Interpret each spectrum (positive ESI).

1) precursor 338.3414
- 55.0550   7% C4H7+
- 57.0706   16% C4H9+
- 67.0549   10% C5H7+
- 69.0705   28% C5H9+
- 71.0862   13% C5H11+
- 79.0548   5% C6H7+
- 81.0704   17% C6H9+
- 83.0860   34% C6H11+
- 85.1016   8% C6H13+
- 86.0606   4% C4H8NO+
- 92.0209   3%
- 93.0703   8% C7H9+
- 95.0859   16% C7H11+
- 97.0652   9% C6H9O+
- 97.1015   28% C7H13+
- 100.0759   8% C5H10NO+
- 107.0857   8% C8H11+
- 109.1014   12% C8H13+
- 111.0806   7% C7H11O+
- 111.1171   10% C8H15+
- 114.0915   7% C6H12NO+
- 121.1012   10% C9H13+
- 123.0236   3%
- 123.1168   7% C9H15+
- 125.0961   5% C8H13O+
- 125.1326   3% C9H17+
- 128.1069   5% C7H14NO+
- 135.1167   11% C10H15+
- 139.1116   3% C9H15O+
- 142.1226   3% C8H16NO+
- 149.1324   7% C11H17+
- 163.1478   5% C12H19+
- 177.1634   2% C13H21+
- 303.3040   13%
- 321.3147   23%
- 338.3410   100% C22H44NO+ (precursor)
Result: Ion C22H44NO+, likely [M+H]+ of C22H43NO; structure open. Likely class: Fatty Acyls. RT = 20.8 min

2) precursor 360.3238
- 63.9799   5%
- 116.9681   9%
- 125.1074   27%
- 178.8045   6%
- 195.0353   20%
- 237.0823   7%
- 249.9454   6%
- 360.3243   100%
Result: The ion is C22H43NNaO+. Another ion of the same compound would help confirm this. RT = 20.8 min

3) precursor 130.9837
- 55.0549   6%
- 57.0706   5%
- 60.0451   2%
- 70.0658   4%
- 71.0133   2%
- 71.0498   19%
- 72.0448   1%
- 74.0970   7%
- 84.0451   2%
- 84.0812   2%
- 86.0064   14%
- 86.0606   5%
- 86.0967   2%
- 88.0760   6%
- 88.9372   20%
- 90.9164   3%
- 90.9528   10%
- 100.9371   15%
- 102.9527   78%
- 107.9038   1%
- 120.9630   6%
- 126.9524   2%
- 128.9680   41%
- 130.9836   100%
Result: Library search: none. No formula scored well. Precursor loses C2H4 to 102.9527, C3H6 to 88.9372. RT = 20.8 min

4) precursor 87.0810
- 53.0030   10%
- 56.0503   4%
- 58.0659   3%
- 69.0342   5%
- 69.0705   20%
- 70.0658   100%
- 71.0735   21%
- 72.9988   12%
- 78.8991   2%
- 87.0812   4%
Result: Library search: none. No formula scored well. Precursor loses H2O to 69.0705. Low-mass fragments fit 69.0705 C5H9+. RT = 20.9 min

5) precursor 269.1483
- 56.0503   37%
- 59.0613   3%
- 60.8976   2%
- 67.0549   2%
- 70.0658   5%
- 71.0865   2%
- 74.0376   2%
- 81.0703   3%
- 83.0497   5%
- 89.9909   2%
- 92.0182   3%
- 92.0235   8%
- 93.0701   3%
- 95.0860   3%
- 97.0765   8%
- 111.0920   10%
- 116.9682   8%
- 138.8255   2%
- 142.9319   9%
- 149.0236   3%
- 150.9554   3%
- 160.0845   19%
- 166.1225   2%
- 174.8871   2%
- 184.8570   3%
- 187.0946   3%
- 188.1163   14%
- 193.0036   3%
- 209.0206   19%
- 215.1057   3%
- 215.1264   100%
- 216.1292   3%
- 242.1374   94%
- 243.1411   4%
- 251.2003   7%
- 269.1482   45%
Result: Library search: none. No formula scored well. Precursor loses HCN to 242.1374. Low-mass fragments fit 111.0920 C6H11N2+, 97.0765 C5H9N2+. RT = 20.9 min

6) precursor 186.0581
- 58.0660   1% C3H8N+
- 87.0444   2% C4H7O2+ loss of C4H5NS
- 88.0220   2% C3H6NS+ loss of C5H6O2
- 93.0576   4% C6H7N+•
- 106.0654   16% C7H8N+ loss of CH4O2S
- 108.0808   1% C7H10N+ loss of CH2O2S
- 109.0650   1% C7H9O+ loss of CH3NOS
- 126.0913   10% C7H12NO+ loss of COS
- 127.0754   1% C7H11O2+ loss of CHNS
- 130.1590   1%
- 168.0472   4%
- 186.0579   100% C8H12NO2S+ (precursor)
Result: Best ion formula, uncertain: C8H12NO2S+. The call may need more than this one scan. RT = 21.0 min

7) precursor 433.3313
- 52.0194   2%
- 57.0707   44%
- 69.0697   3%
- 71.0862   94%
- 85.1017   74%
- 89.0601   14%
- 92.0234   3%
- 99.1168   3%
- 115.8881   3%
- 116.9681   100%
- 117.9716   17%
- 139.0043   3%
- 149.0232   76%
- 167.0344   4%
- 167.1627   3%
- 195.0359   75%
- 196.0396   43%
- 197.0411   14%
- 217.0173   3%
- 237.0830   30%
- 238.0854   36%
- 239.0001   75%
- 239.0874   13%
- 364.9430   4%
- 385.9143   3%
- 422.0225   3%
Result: The ion is C27H45O4+. Much of the strong signal is not assigned to this ion. RT = 21.0 min

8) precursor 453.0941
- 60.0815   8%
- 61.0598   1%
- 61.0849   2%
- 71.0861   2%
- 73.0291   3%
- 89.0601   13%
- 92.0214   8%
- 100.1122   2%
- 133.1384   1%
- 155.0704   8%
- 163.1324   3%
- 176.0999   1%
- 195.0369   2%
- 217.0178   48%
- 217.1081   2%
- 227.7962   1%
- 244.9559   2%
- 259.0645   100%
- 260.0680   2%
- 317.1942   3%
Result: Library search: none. No formula scored well. Low-mass fragments fit 155.0704 C8H11O3+, 89.0601 C4H9O2+. RT = 21.0 min

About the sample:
Mass spectrometer: Q-Exactive MS
Study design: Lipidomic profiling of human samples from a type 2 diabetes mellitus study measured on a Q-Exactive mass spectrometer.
Sample metadata: run type: pooled QC
Project: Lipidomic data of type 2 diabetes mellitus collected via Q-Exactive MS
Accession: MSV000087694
